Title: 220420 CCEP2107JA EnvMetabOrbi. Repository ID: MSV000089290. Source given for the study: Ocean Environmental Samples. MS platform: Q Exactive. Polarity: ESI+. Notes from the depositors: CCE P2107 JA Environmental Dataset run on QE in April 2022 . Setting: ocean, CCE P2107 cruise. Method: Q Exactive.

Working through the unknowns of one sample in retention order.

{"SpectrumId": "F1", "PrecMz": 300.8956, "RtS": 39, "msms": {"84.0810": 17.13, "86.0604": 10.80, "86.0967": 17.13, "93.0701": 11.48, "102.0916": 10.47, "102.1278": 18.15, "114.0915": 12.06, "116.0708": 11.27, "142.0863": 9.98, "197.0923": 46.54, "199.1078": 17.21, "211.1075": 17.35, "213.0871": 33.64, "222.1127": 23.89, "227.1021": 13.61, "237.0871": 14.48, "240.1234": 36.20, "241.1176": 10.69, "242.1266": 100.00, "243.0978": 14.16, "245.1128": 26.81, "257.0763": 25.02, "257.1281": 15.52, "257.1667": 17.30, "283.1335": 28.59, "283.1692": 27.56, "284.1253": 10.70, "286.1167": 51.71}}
Low-mass fragments fit 93.0701 C7H9+, 86.0967 C5H12N+, 86.0604 C4H8NO+, 84.0810 C5H10N+. Possible markers: 86.0967 (leucine or isoleucine immonium), 84.0810 (lysine or pipecolate immonium). No formula scored well. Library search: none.

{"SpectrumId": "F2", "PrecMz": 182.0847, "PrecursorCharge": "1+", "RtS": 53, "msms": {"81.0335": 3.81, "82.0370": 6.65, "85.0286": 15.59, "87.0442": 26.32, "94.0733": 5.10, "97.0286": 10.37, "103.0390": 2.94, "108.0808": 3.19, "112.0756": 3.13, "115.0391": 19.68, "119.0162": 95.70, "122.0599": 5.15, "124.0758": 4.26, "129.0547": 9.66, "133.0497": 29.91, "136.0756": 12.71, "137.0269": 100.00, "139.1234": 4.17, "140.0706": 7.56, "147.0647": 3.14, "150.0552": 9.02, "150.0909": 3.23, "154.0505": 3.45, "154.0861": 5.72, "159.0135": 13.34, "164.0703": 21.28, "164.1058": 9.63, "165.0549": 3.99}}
Losses from the precursor: C2H7N to 137.0269. Tentative formulas, best first: C6H16NO3S+ (40% of fragment height). Top candidate: [M+H]+ of C6H15NO3S. If C6H16NO3S+: fragment formulas: 137.0269 C4H9O3S+, 119.0162 C4H7O2S+, 97.0286 C5H5O2+, 87.0442 C4H7O2+, 85.0286 C4H5O2+. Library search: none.

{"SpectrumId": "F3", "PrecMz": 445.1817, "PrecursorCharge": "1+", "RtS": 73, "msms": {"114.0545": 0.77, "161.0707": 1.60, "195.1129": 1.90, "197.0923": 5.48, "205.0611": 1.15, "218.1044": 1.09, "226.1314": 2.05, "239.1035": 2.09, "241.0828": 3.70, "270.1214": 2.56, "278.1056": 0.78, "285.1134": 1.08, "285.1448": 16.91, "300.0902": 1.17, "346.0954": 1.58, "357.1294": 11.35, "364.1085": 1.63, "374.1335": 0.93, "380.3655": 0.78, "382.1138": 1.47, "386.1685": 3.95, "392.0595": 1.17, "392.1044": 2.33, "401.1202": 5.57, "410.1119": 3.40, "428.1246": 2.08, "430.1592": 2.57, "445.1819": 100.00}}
Low-mass fragments fit 161.0707 C9H9N2O+. Tentative formulas, best first: C19H29N2O10+ (73% of fragment height). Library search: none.

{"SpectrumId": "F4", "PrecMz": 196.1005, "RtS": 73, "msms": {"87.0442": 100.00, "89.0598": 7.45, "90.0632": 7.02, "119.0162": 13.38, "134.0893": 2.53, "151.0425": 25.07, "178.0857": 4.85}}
Losses from the precursor: C2H7N to 151.0425. Tentative formulas, best first: C7H18NO3S+ (61% of fragment height). Top candidate: [M+H]+ of C7H17NO3S. If C7H18NO3S+: fragment formulas: 151.0425 C5H11O3S+, 119.0162 C4H7O2S+, 89.0598 C4H9O2+, 87.0442 C4H7O2+. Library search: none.

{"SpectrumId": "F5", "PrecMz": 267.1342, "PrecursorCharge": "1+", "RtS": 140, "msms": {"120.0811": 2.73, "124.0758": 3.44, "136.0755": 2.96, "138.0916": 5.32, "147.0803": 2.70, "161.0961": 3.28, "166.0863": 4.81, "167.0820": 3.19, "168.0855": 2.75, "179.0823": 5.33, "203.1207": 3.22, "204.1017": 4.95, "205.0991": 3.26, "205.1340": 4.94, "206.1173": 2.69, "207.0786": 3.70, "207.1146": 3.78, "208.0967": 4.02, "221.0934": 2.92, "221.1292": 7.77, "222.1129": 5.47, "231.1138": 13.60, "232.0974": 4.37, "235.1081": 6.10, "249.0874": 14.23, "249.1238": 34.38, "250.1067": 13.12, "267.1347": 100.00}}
C13H19N2O4+; most likely C13H18N2O4 as [M+H]+. No structure assigned.
Assigned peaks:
120.0811 C8H10N+
124.0758 C7H10NO+
136.0755 C8H10NO+
138.0916 C8H12NO+
147.0803 C10H11O+
161.0961 C11H13O+
166.0863 C9H12NO2+
167.0820 C8H11N2O2+
179.0823 C9H11N2O2+ (C4H8O2 lost)
204.1017 C12H14NO2+ (CH5NO2 lost)
205.1340 C12H17N2O+ (CH2O3 lost)
206.1173 C12H16NO2+ (CH3NO2 lost)
208.0967 C11H14NO3+ (C2H5NO lost)
221.1292 C12H17N2O2+ (CH2O2 lost)
222.1129 C12H16NO3+ (CH3NO lost)
231.1138 C13H15N2O2+ (2 H2O lost)
232.0974 C13H14NO3+ (H2O + NH3 lost)
235.1081 C12H15N2O3+ (CH4O lost)
249.1238 C13H17N2O3+ (H2O lost)
250.1067 C13H16NO4+ (NH3 lost)
267.1347 C13H19N2O4+ precursor

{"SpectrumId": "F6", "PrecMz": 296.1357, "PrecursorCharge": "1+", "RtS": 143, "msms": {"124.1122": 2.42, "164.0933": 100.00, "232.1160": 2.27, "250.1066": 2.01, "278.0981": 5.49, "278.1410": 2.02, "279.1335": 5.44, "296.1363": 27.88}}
[M+H]+ of C12H17N5O4; a weak lead is n6-ethyladenosine, CCNc1ncnc2c1ncn2C1OC(CO)C(O)C1O or something close to it. Class: Purine nucleosides.
Assigned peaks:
164.0933 C7H10N5+
296.1363 C12H18N5O4+ precursor
Structure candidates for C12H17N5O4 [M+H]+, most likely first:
N6,N6-Dimethyladenosine, CN(C)c1ncnc2c1ncn2C1OC(CO)C(O)C1O (11%)
n6-ethyladenosine, CCNc1ncnc2c1ncn2C1OC(CO)C(O)C1O (7%)
not listed (82%)

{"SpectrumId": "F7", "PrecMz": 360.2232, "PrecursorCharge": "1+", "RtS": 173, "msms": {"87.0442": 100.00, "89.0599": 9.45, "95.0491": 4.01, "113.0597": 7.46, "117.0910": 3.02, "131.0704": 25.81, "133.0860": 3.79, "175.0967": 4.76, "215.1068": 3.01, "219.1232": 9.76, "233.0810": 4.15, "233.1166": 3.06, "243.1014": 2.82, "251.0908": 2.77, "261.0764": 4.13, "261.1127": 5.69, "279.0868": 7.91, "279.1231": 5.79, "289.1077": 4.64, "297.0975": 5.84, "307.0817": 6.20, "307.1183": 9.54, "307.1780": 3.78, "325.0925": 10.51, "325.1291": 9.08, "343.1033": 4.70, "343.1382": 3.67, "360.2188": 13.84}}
Low-mass fragments fit 131.0704 C6H11O3+, 113.0597 C6H9O2+, 89.0599 C4H9O2+, 87.0442 C4H7O2+. No formula scored well. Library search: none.

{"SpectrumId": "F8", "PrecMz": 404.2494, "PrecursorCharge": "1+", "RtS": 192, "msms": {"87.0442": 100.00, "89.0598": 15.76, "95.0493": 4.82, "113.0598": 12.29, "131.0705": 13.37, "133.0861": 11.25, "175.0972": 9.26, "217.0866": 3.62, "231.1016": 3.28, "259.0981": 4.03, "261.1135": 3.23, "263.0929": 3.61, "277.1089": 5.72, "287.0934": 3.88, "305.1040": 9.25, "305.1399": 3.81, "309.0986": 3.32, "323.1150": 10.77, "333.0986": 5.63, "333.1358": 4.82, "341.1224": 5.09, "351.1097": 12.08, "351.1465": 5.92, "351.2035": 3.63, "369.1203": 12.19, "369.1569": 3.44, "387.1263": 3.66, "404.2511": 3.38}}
Low-mass fragments fit 131.0705 C6H11O3+, 113.0598 C6H9O2+, 89.0598 C4H9O2+, 87.0442 C4H7O2+. Possible markers: 89.0598 (polyethylene glycol unit). No formula scored well. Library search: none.

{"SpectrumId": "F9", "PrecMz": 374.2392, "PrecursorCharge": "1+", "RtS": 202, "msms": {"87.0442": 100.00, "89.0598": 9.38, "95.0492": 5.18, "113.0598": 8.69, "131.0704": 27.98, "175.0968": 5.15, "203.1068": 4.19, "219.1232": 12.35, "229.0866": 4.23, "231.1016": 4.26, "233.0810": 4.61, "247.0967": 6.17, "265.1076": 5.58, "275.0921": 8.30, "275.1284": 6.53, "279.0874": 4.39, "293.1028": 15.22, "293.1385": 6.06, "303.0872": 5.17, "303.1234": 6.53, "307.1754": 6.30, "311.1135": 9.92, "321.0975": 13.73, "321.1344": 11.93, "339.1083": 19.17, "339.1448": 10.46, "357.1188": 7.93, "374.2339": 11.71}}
Low-mass fragments fit 131.0704 C6H11O3+, 113.0598 C6H9O2+, 95.0492 C6H7O+, 89.0598 C4H9O2+, 87.0442 C4H7O2+. No formula scored well. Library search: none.

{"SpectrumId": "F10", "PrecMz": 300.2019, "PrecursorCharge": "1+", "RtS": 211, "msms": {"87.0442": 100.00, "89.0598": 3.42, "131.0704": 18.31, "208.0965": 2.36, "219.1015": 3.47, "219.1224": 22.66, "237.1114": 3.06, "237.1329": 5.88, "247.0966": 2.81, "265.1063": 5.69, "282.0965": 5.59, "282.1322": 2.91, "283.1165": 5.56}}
Best ion formula, uncertain: C12H30NO7+. This spectrum alone may not be enough to confirm it.
Assigned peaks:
87.0442 C4H7O2+
131.0704 C6H11O3+
219.1224 C10H19O5+ (C2H11NO2 lost)
237.1329 C10H21O6+ (C2H9NO lost)
Structure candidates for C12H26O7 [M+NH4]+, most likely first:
Hexaethylene glycol, OCCOCCOCCOCCOCCOCCO (43%)
not listed (57%)

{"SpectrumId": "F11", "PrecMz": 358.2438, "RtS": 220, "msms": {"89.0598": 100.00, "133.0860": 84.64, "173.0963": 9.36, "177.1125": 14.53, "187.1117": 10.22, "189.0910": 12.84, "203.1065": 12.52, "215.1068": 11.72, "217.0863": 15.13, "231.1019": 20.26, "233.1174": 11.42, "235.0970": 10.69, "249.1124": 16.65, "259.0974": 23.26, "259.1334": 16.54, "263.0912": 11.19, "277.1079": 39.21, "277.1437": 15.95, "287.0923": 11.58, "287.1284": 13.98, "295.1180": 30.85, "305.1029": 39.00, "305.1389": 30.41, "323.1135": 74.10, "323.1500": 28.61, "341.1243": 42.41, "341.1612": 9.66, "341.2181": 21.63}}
C15H36NO8+; most likely C15H32O8 as [M+NH4]+. No structure assigned. Much of the strong signal is not assigned to this ion.

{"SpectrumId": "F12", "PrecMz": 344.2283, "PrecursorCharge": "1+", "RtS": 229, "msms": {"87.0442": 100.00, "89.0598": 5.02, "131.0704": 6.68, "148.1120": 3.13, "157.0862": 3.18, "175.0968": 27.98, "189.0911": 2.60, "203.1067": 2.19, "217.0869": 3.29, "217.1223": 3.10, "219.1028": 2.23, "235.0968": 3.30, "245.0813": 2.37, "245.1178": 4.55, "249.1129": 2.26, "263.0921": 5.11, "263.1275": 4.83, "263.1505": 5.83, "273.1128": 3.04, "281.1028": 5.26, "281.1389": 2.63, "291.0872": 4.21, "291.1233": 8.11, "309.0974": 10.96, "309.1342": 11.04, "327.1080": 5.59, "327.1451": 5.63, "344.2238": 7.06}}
Tentatively heptaethylene glycol, OCCOCCOCCOCCOCCOCCOCCO (C14H30O8, [M+NH4]+).
Assigned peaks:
87.0442 C4H7O2+
89.0598 C4H9O2+
131.0704 C6H11O3+
175.0968 C8H15O4+
Structure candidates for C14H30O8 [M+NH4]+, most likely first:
heptaethylene glycol, OCCOCCOCCOCCOCCOCCOCCO (68%)
not listed (32%)

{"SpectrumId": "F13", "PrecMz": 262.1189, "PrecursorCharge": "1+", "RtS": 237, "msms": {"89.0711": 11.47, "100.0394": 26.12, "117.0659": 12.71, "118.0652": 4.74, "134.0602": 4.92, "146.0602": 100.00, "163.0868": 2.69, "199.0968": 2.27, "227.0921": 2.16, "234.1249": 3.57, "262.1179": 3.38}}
C13H16N3O3+; most likely C13H15N3O3 as [M+H]+. No structure assigned.
Assigned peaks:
89.0711 C3H9N2O+
100.0394 C4H6NO2+
117.0659 C4H9N2O2+
118.0652 C8H8N+
134.0602 C8H8NO+
146.0602 C9H8NO+
262.1179 C13H16N3O3+ precursor

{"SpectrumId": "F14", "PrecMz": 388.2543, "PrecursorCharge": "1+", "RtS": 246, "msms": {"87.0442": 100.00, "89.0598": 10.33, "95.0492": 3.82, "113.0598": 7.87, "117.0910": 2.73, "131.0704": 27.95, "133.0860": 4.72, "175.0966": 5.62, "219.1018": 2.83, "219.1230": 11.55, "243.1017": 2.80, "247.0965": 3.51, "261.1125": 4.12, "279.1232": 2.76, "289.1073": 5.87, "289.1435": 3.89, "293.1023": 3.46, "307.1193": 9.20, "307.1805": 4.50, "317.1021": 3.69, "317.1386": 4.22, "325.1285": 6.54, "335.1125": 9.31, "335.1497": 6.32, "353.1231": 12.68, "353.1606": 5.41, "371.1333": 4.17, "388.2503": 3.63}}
Tentatively Octaethylene glycol, OCCOCCOCCOCCOCCOCCOCCOCCO (C16H34O9, [M+NH4]+).
Assigned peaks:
87.0442 C4H7O2+
89.0598 C4H9O2+
113.0598 C6H9O2+
131.0704 C6H11O3+
175.0966 C8H15O4+
388.2503 C16H38NO9+ precursor
Structure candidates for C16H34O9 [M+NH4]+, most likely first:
Octaethylene glycol, OCCOCCOCCOCCOCCOCCOCCOCCO (56%)
not listed (44%)

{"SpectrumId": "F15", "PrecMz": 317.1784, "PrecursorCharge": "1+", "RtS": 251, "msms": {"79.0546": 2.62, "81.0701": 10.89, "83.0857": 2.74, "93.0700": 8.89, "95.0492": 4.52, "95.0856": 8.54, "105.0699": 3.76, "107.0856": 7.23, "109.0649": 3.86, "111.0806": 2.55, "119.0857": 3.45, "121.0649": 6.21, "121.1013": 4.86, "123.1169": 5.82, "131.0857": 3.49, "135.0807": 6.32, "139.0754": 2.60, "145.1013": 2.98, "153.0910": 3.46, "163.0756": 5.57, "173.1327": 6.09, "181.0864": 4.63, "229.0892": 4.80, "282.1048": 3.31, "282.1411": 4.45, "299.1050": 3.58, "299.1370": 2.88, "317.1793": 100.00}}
Losses from the precursor: H2O + NH3 to 282.1411. Low-mass fragments fit 173.1327 C13H17+, 145.1013 C11H13+, 139.0754 C8H11O2+, 131.0857 C10H11+, 123.1169 C9H15+, 119.0857 C9H11+, 111.0806 C7H11O+, 109.0649 C7H9O+, 107.0856 C8H11+, 105.0699 C8H9+, 95.0856 C7H11+, 95.0492 C6H7O+, 93.0700 C7H9+, 83.0857 C6H11+, 81.0701 C6H9+, 79.0546 C6H7+. Tentative formulas, best first: C16H29O4S+ (91% of fragment height). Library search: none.

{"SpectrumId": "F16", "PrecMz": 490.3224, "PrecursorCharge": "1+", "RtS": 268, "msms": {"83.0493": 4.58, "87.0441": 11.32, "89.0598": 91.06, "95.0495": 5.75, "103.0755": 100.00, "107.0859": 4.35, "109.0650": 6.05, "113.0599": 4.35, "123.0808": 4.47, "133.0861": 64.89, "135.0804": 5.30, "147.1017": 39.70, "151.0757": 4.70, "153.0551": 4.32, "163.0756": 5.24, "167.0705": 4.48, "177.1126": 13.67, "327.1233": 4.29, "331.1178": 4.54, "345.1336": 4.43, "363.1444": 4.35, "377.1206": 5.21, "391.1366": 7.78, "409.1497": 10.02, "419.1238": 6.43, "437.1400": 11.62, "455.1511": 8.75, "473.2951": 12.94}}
[M+NH4]+ of C21H44O11, probably COCCOCCOCCOCCOCCOCCOCCOCCOCCOCCO.
Assigned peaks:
83.0493 C5H7O+
87.0441 C4H7O2+
89.0598 C4H9O2+
95.0495 C6H7O+
103.0755 C5H11O2+ (piece *CCOCCOC)
107.0859 C8H11+
109.0650 C7H9O+
113.0599 C6H9O2+
123.0808 C8H11O+
135.0804 C9H11O+
147.1017 C7H15O3+ (piece *CCOCCOCCOC)
151.0757 C9H11O2+
153.0551 C8H9O3+
163.0756 C10H11O2+
167.0705 C9H11O3+
177.1126 C8H17O4+
473.2951 C21H45O11+ (NH3 lost)
Structure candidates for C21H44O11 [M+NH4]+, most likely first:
COCCOCCOCCOCCOCCOCCOCCOCCOCCOCCO (72%)
not listed (28%)

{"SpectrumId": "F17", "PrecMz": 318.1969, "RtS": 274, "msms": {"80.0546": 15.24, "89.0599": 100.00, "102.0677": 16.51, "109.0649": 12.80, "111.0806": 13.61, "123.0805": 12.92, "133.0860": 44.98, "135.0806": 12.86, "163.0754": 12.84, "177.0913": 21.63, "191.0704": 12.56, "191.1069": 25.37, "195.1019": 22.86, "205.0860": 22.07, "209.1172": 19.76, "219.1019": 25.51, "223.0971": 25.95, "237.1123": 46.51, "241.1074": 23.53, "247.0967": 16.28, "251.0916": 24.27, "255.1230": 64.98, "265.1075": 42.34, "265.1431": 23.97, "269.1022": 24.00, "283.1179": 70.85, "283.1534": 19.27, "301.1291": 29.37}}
Low-mass fragments fit 111.0806 C7H11O+, 109.0649 C7H9O+, 89.0599 C4H9O2+. Possible markers: 89.0599 (polyethylene glycol unit). No formula scored well. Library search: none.

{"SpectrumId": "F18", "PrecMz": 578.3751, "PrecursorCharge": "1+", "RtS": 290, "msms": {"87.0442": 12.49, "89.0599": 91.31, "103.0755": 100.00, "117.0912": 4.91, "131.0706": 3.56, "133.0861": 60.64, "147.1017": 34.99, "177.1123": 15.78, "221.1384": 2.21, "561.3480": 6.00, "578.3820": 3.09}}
Tentatively COCCOCCOCCOCCOCCOCCOCCOCCOCCOCCOCCOCCO (C25H52O13, [M+NH4]+).
Assigned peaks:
87.0442 C4H7O2+
89.0599 C4H9O2+
103.0755 C5H11O2+
117.0912 C6H13O2+
147.1017 C7H15O3+
177.1123 C8H17O4+
561.3480 C25H53O13+ (NH3 lost)
578.3820 C25H56NO13+ precursor
Structure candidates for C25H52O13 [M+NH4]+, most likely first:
COCCOCCOCCOCCOCCOCCOCCOCCOCCOCCOCCOCCO (70%)
not listed (30%)

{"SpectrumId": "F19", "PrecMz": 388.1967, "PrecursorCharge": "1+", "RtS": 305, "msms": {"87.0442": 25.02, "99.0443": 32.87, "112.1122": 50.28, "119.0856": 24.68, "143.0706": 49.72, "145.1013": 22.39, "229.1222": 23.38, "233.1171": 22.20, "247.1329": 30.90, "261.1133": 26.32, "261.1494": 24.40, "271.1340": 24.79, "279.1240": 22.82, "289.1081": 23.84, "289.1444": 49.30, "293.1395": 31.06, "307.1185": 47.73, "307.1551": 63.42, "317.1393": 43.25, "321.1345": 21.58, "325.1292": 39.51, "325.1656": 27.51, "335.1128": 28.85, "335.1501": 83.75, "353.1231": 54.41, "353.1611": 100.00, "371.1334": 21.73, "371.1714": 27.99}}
Ion formula C18H30NO8+; adduct and structure open.
Assigned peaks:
87.0442 C4H7O2+
99.0443 C5H7O2+
119.0856 C9H11+
143.0706 C7H11O3+
145.1013 C11H13+
229.1222 C15H17O2+
247.1329 C15H19O3+
261.1133 C15H17O4+
261.1494 C16H21O3+
271.1340 C17H19O3+
279.1240 C15H19O5+
289.1081 C16H17O5+ (C2H13NO3 lost)
289.1444 C17H21O4+ (CH9NO4 lost)
293.1395 C16H21O5+ (C2H9NO3 lost)
307.1185 C16H19O6+ (C2H11NO2 lost)
307.1551 C17H23O5+ (CH7NO3 lost)
317.1393 C18H21O5+ (H9NO3 lost)
321.1345 C17H21O6+ (CH9NO2 lost)
325.1292 C16H21O7+ (C2H9NO lost)
325.1656 C17H25O6+ (CH5NO2 lost)
335.1501 C18H23O6+ (2 H2O + NH3 lost)
371.1714 C18H27O8+ (NH3 lost)
